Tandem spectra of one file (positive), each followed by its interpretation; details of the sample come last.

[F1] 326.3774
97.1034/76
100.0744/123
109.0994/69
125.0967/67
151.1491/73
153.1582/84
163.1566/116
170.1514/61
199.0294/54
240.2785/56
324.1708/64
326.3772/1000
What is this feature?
Ion formula probably C22H48N+. A better scan would help confirm this. tR 8.1 min.

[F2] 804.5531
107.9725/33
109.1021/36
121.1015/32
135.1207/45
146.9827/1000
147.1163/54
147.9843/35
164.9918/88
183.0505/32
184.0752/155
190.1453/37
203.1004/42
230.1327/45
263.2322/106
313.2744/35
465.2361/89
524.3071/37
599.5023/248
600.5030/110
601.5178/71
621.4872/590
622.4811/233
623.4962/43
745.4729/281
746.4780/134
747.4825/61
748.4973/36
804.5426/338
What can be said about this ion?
Tentatively the lipid PC 36:4 (C44H80NO8P, [M+Na]+). Estimated probability 0.58. tR 8.2 min.
Annotated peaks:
164.9918 = C2H7NaO5P+
147.1163 = C11H15+
146.9827 = C2H5NaO4P+

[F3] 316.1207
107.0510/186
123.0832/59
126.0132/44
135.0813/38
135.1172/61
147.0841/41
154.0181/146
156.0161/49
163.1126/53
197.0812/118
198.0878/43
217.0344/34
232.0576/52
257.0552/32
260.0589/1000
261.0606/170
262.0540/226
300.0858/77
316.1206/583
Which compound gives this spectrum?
Tentatively Bumetrizole, Cc1cc(-n2nc3ccc(Cl)cc3n2)c(O)c(C(C)(C)C)c1 (C17H18ClN3O, [M+H]+). A better scan would help confirm this. Estimated probability 0.55. tR 8.2 min.
Annotated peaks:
316.1206 = C17H19ClN3O+ (precursor)
260.0589 = C13H11ClN3O+
163.1126 = C11H15O+
154.0181 = C6H5ClN3+
135.1172 = C10H15+
Possible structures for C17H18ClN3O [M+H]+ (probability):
Bumetrizole, Cc1cc(-n2nc3ccc(Cl)cc3n2)c(O)c(C(C)(C)C)c1, p=55%
not listed, p=45%

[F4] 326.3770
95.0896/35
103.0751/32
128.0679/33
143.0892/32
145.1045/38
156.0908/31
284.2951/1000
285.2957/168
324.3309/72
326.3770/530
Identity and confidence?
Ion formula probably C22H48N+. A better scan would help confirm this. tR 8.3 min.

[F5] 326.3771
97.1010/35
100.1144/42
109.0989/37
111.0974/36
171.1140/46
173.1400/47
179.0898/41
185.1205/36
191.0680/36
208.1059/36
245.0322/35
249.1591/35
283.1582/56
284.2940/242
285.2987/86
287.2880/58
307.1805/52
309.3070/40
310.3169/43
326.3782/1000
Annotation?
Ion formula probably C22H48N+. A better scan would help confirm this. tR 8.3 min.

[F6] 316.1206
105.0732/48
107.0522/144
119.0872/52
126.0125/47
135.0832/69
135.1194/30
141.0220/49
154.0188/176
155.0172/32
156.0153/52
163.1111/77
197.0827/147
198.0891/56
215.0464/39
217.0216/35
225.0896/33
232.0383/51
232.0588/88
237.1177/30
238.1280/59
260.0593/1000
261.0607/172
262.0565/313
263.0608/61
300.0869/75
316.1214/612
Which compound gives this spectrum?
Tentatively Bumetrizole, Cc1cc(-n2nc3ccc(Cl)cc3n2)c(O)c(C(C)(C)C)c1 (C17H18ClN3O, [M+H]+). A better scan would help confirm this. Estimated probability 0.56. tR 8.2 min.
Annotated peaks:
316.1214 = C17H19ClN3O+ (precursor)
260.0593 = C13H11ClN3O+
154.0188 = C8H7ClO+•
141.0220 = C6H6ClN2+
Possible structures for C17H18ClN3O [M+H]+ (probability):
Bumetrizole, Cc1cc(-n2nc3ccc(Cl)cc3n2)c(O)c(C(C)(C)C)c1, p=56%
not listed, p=44%

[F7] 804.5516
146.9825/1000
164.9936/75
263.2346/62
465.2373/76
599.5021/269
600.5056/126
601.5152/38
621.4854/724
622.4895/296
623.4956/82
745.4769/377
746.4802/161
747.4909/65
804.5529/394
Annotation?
Tentatively the lipid PC 36:4 (C44H80NO8P, [M+Na]+). Estimated probability 0.59. tR 8.2 min.
Annotated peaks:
804.5529 = C44H80NNaO8P+ (precursor)
745.4769 = C41H71NaO8P+
263.2346 = C16H32NaO+
164.9936 = C2H7NaO5P+
146.9825 = C2H5NaO4P+

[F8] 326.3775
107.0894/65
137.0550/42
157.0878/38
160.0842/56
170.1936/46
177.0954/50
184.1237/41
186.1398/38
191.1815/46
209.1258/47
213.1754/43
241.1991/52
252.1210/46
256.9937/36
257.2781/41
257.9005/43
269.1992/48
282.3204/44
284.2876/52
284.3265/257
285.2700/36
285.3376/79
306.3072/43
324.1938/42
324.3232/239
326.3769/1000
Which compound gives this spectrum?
The ion is C22H48N+. A better scan would help confirm this. tR 8.3 min.

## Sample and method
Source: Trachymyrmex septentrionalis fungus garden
Instrument: maXis
Extract: dichloromethane:methanol 2:1
Material: fungus garden
Method: C18 reversed phase, ESI positive, maXis Q-TOF
Dataset: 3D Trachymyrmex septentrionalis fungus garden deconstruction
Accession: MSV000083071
